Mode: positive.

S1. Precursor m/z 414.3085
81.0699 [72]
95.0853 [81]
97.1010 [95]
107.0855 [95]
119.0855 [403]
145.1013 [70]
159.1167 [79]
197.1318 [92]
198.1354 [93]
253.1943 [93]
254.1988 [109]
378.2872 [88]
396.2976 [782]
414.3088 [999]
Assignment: The ion is C27H41O3+. The selected precursor is its M+1 isotope peak. RT 5.5 min.

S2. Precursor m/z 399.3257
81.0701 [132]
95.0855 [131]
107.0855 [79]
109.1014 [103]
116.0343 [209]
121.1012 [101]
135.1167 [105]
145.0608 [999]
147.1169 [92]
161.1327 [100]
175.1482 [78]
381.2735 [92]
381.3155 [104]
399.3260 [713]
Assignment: The ion is C27H43O2+. RT 6.1 min.

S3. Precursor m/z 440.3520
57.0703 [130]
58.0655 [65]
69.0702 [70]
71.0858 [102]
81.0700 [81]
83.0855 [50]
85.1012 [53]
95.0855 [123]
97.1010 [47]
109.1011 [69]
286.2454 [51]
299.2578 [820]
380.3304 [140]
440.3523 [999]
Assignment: Ion formula probably C29H46NO2+. This ion alone may not settle the call. RT 5.7 min.

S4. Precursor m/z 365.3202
95.0856 [222] C7H11+
107.0856 [215] C8H11+
133.1011 [300] C10H13+
143.0855 [220] C11H11+
147.1166 [225] C11H15+
155.0424 [240]
157.1012 [300] C12H13+
159.1168 [226] C12H15+
171.1167 [390] C13H15+
213.1637 [485] C16H21+
227.1794 [308] C17H23+
253.1950 [556] C19H25+
255.2095 [218]
365.3197 [999] precursor
Assignment: Ion formula probably C27H41+. (p = 0.53). RT 6.0 min.

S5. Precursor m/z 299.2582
57.0340 [206] C3H5O+
57.0704 [560] C4H9+
67.0546 [123] C5H7+
69.0702 [216] C5H9+
71.0858 [433] C5H11+
81.0700 [287] C6H9+
83.0856 [164] C6H11+
85.1013 [321] C6H13+
95.0855 [387] C7H11+
97.1011 [121] C7H13+
109.1012 [209] C8H13+
123.1167 [107] C9H15+
281.2675 [101]
299.2582 [999] precursor
Assignment: Likely the lipid MG 15:0 (C18H36O4, [M+H-H2O]+). (p = 0.81). RT 5.7 min.

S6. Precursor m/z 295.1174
67.0546 [584] C5H7+
69.0702 [403] C5H9+
79.0544 [342] C6H7+
81.0700 [676] C6H9+
83.0856 [275] C6H11+
93.0698 [631] C7H9+
95.0855 [593] C7H11+
107.0855 [421] C8H11+
109.1011 [343] C8H13+
121.1011 [383]
133.0647 [830] C9H9O+
135.1168 [275]
139.1116 [307] C9H15O+
277.2161 [999]
Assignment: Ion formula probably C15H19O6+. (p = 0.50). RT 5.6 min.

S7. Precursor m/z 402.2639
81.0700 [175] C6H9+
93.0698 [374] C7H9+
107.0856 [171] C8H11+
119.0853 [163] C9H11+
121.1012 [985]
138.0912 [159] C8H12NO+
175.1482 [241] C13H19+
183.1163 [234] C14H15+
199.1480 [999] C15H19+
217.1586 [209] C15H21O+
227.1429 [172] C16H19O+
245.1532 [923] C16H21O2+
338.2488 [246] C23H32NO+
384.2549 [375]
Assignment: [M+H]+ of C24H35NO4; best candidate, uncertain: Aspochalasin M, CC1=CC2C=C(C)C(C)C3C(CC(C)C)NC(=O)C23C(=O)CCC(O)C(=O)CC1. (p = 0.51). RT 5.9 min.
Candidates for C24H35NO4 [M+H]+, with the chance of each: Aspochalasin M, CC1=CC2C=C(C)C(C)C3C(CC(C)C)NC(=O)C23C(=O)CCC(O)C(=O)CC1, p=0.51; Aspochalasin S, CC1=CC2C=C(C)C(C)C3C(CC(C)C)NC(=O)C23C(=O)CC(O)C(=O)CCC1, p=0.06; Aspochalasin J, CC1=CC2C=C(C)C(C)C3C(CC(C)C)NC(=O)C23OC(=O)C=CC(O)CCC1, p=0.05; other, p=0.38

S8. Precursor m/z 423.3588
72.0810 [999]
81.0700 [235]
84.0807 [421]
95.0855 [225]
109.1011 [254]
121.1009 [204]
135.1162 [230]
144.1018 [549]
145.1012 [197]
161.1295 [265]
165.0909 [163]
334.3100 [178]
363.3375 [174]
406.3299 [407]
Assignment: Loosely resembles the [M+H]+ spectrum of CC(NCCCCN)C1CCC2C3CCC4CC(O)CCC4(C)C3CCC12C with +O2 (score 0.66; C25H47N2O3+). Candidate ion formulas, none certain: C25H47N2O3+ (83% of fragment height). The first would be C25H46N2O3 as [M+H]+. If C25H47N2O3+: peaks explained: 363.3375 C23H43N2O+, 334.3100 C22H40NO+, 165.0909 C10H13O2+, 145.1012 C11H13+, 144.1018 C7H14NO2+, 109.1011 C8H13+, 95.0855 C7H11+, 84.0807 C5H10N+, 81.0700 C6H9+, 72.0810 C4H10N+. Precursor loses C2H4O2 to 363.3375. RT 5.9 min.

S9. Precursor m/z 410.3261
69.0702 [38]
81.0700 [48] C6H9+
83.0857 [37]
84.0809 [123]
95.0854 [53] C7H11+
135.1168 [35]
155.0105 [44]
238.2529 [999] C16H32N+
256.2634 [470] C16H34NO+
336.2295 [61]
339.2643 [63]
357.2779 [379] C24H37O2+
375.2822 [33]
392.2561 [191]
Assignment: Ion formula probably C24H44NO4+. (p = 0.63). RT 5.8 min.

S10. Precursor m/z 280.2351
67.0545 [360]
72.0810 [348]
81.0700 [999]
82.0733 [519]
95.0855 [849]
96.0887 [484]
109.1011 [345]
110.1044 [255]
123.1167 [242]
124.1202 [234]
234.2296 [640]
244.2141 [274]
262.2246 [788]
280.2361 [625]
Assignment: The ion is C18H31O2+. The selected precursor is its M+1 isotope peak. RT 5.7 min.

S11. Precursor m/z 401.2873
69.0702 [70] C5H9+
81.0700 [102] C6H9+
95.0855 [108] C7H11+
115.0366 [359] C3H8NaO3+
145.1012 [112] C11H13+
147.1169 [70] C11H15+
159.1170 [87] C12H15+
199.1480 [73] C15H19+
213.1638 [81] C16H21+
227.1794 [82]
253.1949 [73]
255.2111 [102]
383.3309 [685]
401.2884 [999] precursor
Assignment: Ion C20H42NaO6+, likely [M+Na]+ of C20H42O6; structure open. A better scan would help confirm this. (p = 0.80). RT 6.1 min.

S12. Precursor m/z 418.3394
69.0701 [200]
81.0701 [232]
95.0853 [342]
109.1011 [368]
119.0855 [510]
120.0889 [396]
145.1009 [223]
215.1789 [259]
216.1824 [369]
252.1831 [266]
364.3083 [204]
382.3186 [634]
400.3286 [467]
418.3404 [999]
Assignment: The ion is C27H45O3+. The selected precursor is its M+1 isotope peak. RT 5.7 min.

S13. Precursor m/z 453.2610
57.0704 [198] C4H9+
69.0702 [124] C5H9+
71.0858 [222] C5H11+
81.0701 [159] C6H9+
83.0856 [109] C6H11+
85.1012 [156] C6H13+
95.0854 [309] C7H11+
98.9842 [213] H4O4P+
109.1012 [176] C8H13+
135.1165 [74]
145.1012 [79] C11H13+
155.0103 [631] C3H8O5P+
161.1322 [76] C12H17+
299.2577 [999] C18H35O3+
Assignment: Ion formula probably C21H42O8P+. Likely class: Glycerophospholipids. (p = 0.70). RT 6.0 min.

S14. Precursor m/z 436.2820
57.0703 [122] C4H9+
67.0546 [118] C5H7+
81.0699 [169] C6H9+
84.0808 [102] C5H10N+
95.0855 [155] C7H11+
98.9840 [206] H4O4P+
109.1010 [97] C8H13+
136.9996 [230] C3H6O4P+
155.0107 [285] C3H8O5P+
264.2686 [999] C18H34N+
282.2788 [626] C18H36NO+
300.2605 [180]
418.2727 [251] C21H41NO5P+
436.2805 [196] precursor
Assignment: Likely the lipid LPE O-16:2 (C21H42NO6P, [M+H]+). (p = 0.72). RT 6.0 min.

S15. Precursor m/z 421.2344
57.0340 [216] C3H5O+
57.0703 [296] C4H9+
71.0858 [286] C5H11+
81.0699 [211] C6H9+
85.1012 [155] C6H13+
95.0855 [329] C7H11+
98.9841 [348] H4O4P+
109.1011 [173] C8H13+
136.9997 [862] C3H6O4P+
155.0102 [999] C3H8O5P+
193.0262 [175] C6H10O5P+
211.0362 [148] C6H12O6P+
285.2422 [685] C17H33O3+
421.2350 [430] precursor
Assignment: Likely the lipid LPG 14:0 (C20H41O9P, [M+H-2H2O]+). (p = 0.74). RT 5.7 min.

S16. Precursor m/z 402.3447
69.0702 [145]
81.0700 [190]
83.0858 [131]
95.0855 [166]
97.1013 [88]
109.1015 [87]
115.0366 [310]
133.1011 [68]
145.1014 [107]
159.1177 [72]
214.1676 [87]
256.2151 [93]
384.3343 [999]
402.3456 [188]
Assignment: The ion is C27H45O2+. The selected precursor is its M+1 isotope peak. RT 6.1 min.

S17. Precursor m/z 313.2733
55.0547 [106] C4H7+
57.0340 [192] C3H5O+
57.0704 [717] C4H9+
67.0545 [172] C5H7+
69.0702 [258] C5H9+
71.0859 [539] C5H11+
81.0700 [369] C6H9+
83.0855 [271] C6H11+
85.1012 [372] C6H13+
95.0855 [402] C7H11+
97.1013 [237] C7H13+
109.1010 [267] C8H13+
123.1168 [131] C9H15+
313.2734 [999] precursor
Assignment: Likely the lipid MG 16:0 (C19H38O4, [M+H-H2O]+). (p = 0.82). RT 6.1 min.

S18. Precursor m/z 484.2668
57.0704 [81] C4H9+
60.0448 [85] C2H6NO+
71.0857 [67] C5H11+
81.0700 [60] C6H9+
88.0393 [577] C3H6NO2+
95.0856 [85] C7H11+
98.9842 [72] H4O4P+
106.0498 [307] C3H8NO3+
109.1013 [53] C8H13+
155.0102 [269] C3H8O5P+
173.0206 [61] C3H10O6P+
299.2579 [999] C18H35O3+
312.2529 [71] C18H34NO3+
379.2235 [106] C18H36O6P+
Assignment: A weak lead: LPS 15:0, C21H42NO9P, [M+H]+. (p = 0.60). RT 5.7 min.

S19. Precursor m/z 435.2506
57.0338 [217] C3H5O+
57.0703 [361] C4H9+
69.0702 [205] C5H9+
71.0857 [241] C5H11+
81.0701 [240] C6H9+
85.1014 [154] C6H13+
95.0856 [356] C7H11+
98.9841 [443] H4O4P+
109.1012 [174] C8H13+
136.9997 [831] C3H6O4P+
154.9414 [155]
155.0104 [999] C3H8O5P+
299.2578 [768] C18H35O3+
435.2503 [436] precursor
Assignment: A weak lead: LPG 15:0, C21H43O9P, [M+H-2H2O]+. (p = 0.63). RT 5.9 min.

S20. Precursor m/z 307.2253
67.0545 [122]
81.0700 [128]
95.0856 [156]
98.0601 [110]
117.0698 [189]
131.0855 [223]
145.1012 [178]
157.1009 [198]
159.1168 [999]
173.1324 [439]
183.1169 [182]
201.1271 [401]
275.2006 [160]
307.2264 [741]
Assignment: Fragments with one fitting formula: 173.1324 C13H17+, 159.1168 C12H15+, 145.1012 C11H13+, 131.0855 C10H11+, 117.0698 C9H9+, 98.0601 C5H8NO+, 95.0856 C7H11+, 81.0700 C6H9+, 67.0545 C5H7+. RT 5.7 min.

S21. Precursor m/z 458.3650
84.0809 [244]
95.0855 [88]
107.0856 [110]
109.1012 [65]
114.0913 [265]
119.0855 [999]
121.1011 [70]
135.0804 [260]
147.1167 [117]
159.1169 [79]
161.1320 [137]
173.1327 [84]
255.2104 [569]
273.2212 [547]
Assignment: Candidate ion formulas, none certain: C26H52NO3S+ (81% of fragment height). Fragments with one fitting formula: 173.1327 C13H17+, 161.1320 C12H17+, 159.1169 C12H15+, 147.1167 C11H15+, 135.0804 C9H11O+, 119.0855 C9H11+, 114.0913 C6H12NO+, 109.1012 C8H13+, 107.0856 C8H11+, 95.0855 C7H11+, 84.0809 C5H10N+. RT 5.6 min.

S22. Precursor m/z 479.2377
57.0702 [105] C4H9+
71.0859 [128] C5H11+
81.0699 [99] C6H9+
85.1013 [99] C6H13+
95.0856 [204] C7H11+
109.1014 [93] C8H13+
176.9921 [601] C3H7NaO5P+
195.0028 [999] C3H9NaO6P+
285.2423 [796] C17H33O3+
306.2799 [113]
307.2827 [372]
387.1924 [166] C19H32O6P+
461.2249 [101]
479.2384 [789] precursor
Assignment: A weak lead: LPG 14:0, C20H41O9P, [M+Na]+. (p = 0.77). RT 5.7 min.

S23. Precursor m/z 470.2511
57.0703 [129] C4H9+
71.0858 [108] C5H11+
81.0700 [92] C6H9+
88.0393 [568] C3H6NO2+
95.0853 [160] C7H11+
98.9842 [105] H4O4P+
106.0498 [320] C3H8NO3+
109.1012 [109] C8H13+
123.1167 [89] C9H15+
155.0104 [256] C3H8O5P+
192.1829 [94]
285.2422 [999] C17H33O3+
298.2375 [94] C17H32NO3+
365.2076 [87] C17H34O6P+
Assignment: Likely the lipid LPS 14:0 (C20H40NO9P, [M+H]+). (p = 0.84). RT 5.5 min.

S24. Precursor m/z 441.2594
57.0339 [59] C3H5O+
57.0703 [52] C4H9+
69.0701 [66] C5H9+
71.0858 [33]
81.0700 [24]
83.0856 [74] C6H11+
95.0855 [28]
97.1011 [69] C7H13+
98.9841 [463] H4O4P+
111.1168 [37]
155.0103 [999] C3H8O5P+
173.0208 [120] C3H10O6P+
229.0471 [111] C6H14O7P+
Assignment: A weak lead: LPG O-14:1, C20H41O8P, [M+H]+. (p = 0.64). RT 5.8 min.

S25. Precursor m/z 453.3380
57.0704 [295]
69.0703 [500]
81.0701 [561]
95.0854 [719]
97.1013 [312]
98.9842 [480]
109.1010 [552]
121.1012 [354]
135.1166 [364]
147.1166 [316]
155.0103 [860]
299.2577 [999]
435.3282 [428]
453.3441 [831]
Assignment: Precursor loses H2O to 435.3282. Fragments with one fitting formula: 147.1166 C11H15+, 109.1010 C8H13+, 97.1013 C7H13+, 95.0854 C7H11+, 81.0701 C6H9+, 69.0703 C5H9+. RT 6.0 min.

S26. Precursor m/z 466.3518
58.0654 [73]
81.0701 [48] C6H9+
84.0808 [56]
88.0393 [43]
95.0858 [52] C7H11+
97.1010 [48] C7H13+
145.1011 [80] C11H13+
147.1168 [36]
159.1167 [58] C12H15+
269.1898 [74]
282.2763 [35]
366.2988 [84]
395.2952 [400] C27H39O2+
413.3041 [999] C27H41O3+
Assignment: Ion C27H48NO5+, likely [M+NH4]+ of C27H44O5; structure open. Likely class: Steroids and steroid derivatives. (p = 0.90). RT 5.9 min.
Candidates for C27H44O5 [M+NH4]+, with the chance of each: 7beta,12alpha-Dihydroxy-3-oxo-5beta-cholestan-26-oic acid, CC(CCCC(C)C1CCC2C3C(O)CC4CC(=O)CCC4(C)C3CC(O)C12C)C(=O)O, p=0.13; other, p=0.87

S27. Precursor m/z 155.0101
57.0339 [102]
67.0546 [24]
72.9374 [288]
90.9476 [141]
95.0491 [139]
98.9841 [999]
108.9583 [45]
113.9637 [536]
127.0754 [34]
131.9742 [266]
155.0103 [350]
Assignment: The ion is C3H8O5P+. RT 5.9 min.

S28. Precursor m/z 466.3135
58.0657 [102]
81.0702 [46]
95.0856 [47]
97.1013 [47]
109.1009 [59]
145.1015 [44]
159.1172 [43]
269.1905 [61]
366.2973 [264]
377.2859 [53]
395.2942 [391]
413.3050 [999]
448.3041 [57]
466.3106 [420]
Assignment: The ion is C24H45NNaO6+. This ion alone may not settle the call. Much of the strong signal is not assigned to this ion. RT 5.9 min.

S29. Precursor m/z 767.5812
81.0700 [73] C6H9+
95.0855 [66] C7H11+
135.1167 [87]
147.1167 [63] C11H15+
149.1324 [73] C11H17+
161.1324 [76] C12H17+
175.1480 [67] C13H19+
195.1378 [66] C12H19O2+
215.1794 [107] C16H23+
221.1535 [61] C14H21O2+
243.2105 [61] C18H27+
321.2577 [75] C24H33+
339.2681 [143] C24H35O+
357.2787 [999] C24H37O2+
Assignment: [M+H]+ of C48H78O7; a weak lead is CC(CCC(=O)OC1CCC2(C)C(CCC3C2CC(O)C2(C)C(C(C)CCC(=O)O)CCC32)C1)C1CCC2C3CCC4CC(O)CCC4(C)C3CC(O)C12C or something close to it. Likely class: Steroids and steroid derivatives. (p = 0.51). RT 5.8 min.

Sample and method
Source given for the study: environmental samples
Mass spectrometer: Q Exactive
Study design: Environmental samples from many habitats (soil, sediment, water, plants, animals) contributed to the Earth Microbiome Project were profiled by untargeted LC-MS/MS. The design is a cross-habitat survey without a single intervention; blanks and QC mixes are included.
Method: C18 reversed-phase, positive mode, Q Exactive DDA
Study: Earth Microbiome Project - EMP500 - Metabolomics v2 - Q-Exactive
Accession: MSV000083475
